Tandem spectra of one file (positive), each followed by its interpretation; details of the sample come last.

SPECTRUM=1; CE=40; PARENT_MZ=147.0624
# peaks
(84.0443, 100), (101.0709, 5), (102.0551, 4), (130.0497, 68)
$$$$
Low-mass fragments fit 101.0709 C4H9N2O+. The spectrum may be mixed. It comes off at 8.9 min.

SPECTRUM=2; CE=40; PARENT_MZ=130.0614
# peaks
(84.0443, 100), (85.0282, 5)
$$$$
Composition C4H8N3O2+; not identified further. The spectrum may be mixed. It comes off at 9.0 min.

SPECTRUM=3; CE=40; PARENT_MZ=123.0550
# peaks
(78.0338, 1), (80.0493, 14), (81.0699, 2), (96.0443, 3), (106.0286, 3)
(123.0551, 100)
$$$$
[M+H]+ of C6H6N2O; probably Nicotinamide, NC(=O)c1cccnc1 or a near isomer. Likely class: Pyridines and derivatives. It comes off at 8.9 min.
Possible structures for C6H6N2O [M+H]+ (probability): Nicotinamide, NC(=O)c1cccnc1 0.44; not listed 0.56
Fragment ions: m/z 123.0551 C6H7N2O+ (precursor); m/z 106.0286 C6H4NO+ loss of NH3; m/z 96.0443 C5H6NO+ loss of HCN; m/z 80.0493 C5H6N+ loss of HNCO; m/z 78.0338 C5H4N+ loss of CH3NO

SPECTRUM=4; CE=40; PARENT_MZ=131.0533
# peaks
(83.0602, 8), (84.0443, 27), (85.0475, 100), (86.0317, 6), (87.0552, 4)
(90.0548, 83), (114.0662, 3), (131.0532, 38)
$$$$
Ion C5H8NO3+, likely [M+H]+ of C5H7NO3; structure open. What was isolated is the M+1 isotope of that ion. It comes off at 8.9 min.

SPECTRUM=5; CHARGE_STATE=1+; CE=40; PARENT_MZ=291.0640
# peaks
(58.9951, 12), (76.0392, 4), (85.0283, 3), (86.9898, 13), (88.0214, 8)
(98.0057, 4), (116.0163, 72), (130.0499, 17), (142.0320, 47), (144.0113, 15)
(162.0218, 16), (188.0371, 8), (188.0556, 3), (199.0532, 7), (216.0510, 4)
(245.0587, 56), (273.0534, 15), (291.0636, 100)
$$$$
Tentative composition C10H15N2O6S+. It comes off at 8.9 min.
Fragment ions: m/z 291.0636 C10H15N2O6S+ (precursor); m/z 273.0534 C10H13N2O5S+ loss of H2O; m/z 245.0587 C9H13N2O4S+ loss of CH2O2; m/z 216.0510 C8H10NO6+ loss of C2H5NS; m/z 199.0532 C8H11N2O2S+ loss of C2H4O4; m/z 188.0556 C7H10NO5+ loss of C3H5NOS; m/z 188.0371 C7H10NO3S+ loss of C3H5NO3; m/z 162.0218 C5H8NO3S+ loss of C5H7NO3; m/z 144.0113 C5H6NO2S+ loss of C5H9NO4; m/z 142.0320 C6H8NOS+ loss of C4H7NO5; m/z 130.0499 C5H8NO3+ loss of C5H7NO3S; m/z 116.0163 C4H6NOS+ loss of C6H9NO5; m/z 98.0057 C4H4NS+ loss of C6H11NO6; m/z 88.0214 C3H6NS+; m/z 86.9898 C3H3OS+; m/z 76.0392 C2H6NO2+; m/z 58.9951 C2H3S+

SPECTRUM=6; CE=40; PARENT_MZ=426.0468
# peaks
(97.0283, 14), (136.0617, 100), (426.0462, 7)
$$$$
Ion C11H17N5O9PS+, likely [M+H]+ of C11H16N5O9PS; structure open. It comes off at 8.9 min.
Possible structures for C11H16N5O9PS [M+H]+ (probability): Nc1ncnc2c1ncn2C1OC(COP(=O)(O)CS(=O)(=O)O)C(O)C1O 0.10; CS(=O)(=O)OP(=O)(O)OCC1OC(n2cnc3c(N)ncnc32)C(O)C1O (in silico) 0.03; not listed 0.87
Fragment ions: m/z 426.0462 C11H17N5O9PS+ (precursor); m/z 136.0617 C5H6N5+; m/z 97.0283 C5H5O2+

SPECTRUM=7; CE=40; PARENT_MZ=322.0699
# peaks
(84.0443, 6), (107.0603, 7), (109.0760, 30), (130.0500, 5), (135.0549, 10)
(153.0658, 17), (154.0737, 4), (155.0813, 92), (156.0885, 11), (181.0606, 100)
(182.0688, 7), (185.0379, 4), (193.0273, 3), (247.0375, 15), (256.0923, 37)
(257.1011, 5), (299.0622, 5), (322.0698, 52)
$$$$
Candidate ion formulas, none certain: C10H16N3O7S+ (score 0.51, explains 92%). Top candidate: [M+H]+ of C10H15N3O7S. Assuming C10H16N3O7S+: assigned ions: 256.0923 C10H14N3O5+, 247.0375 C8H11N2O5S+, 185.0379 C7H9N2O2S+, 181.0606 C8H9N2O3+, 155.0813 C7H11N2O2+, 153.0658 C7H9N2O2+, 135.0549 C7H7N2O+, 130.0500 C5H8NO3+, 109.0760 C6H9N2+, 107.0603 C6H7N2+, 84.0443 C4H6NO+. Mass differences fit C2H5NO2 to 247.0375. It comes off at 9.0 min.

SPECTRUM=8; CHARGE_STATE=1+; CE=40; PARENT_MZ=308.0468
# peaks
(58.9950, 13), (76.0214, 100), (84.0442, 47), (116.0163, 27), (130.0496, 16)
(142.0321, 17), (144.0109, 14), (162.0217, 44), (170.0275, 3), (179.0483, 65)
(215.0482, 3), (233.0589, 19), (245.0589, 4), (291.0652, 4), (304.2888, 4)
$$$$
Low-mass fragments fit 130.0496 C5H8NO3+, 84.0442 C4H6NO+. Often a marker: 84.0442 (glutamate or glutamine fragment); isomers are possible. The spectrum may be mixed. It comes off at 8.9 min.

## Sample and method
MS platform: Thermo Q Exactive HF-X Orbitrap
Sample: run type: pooled QC; method: data-dependent MS/MS, positive mode; chromatography: HILIC; SeQuant ZIC- pHILIC (150 x 2.1mm,5um); material: Brain
Study: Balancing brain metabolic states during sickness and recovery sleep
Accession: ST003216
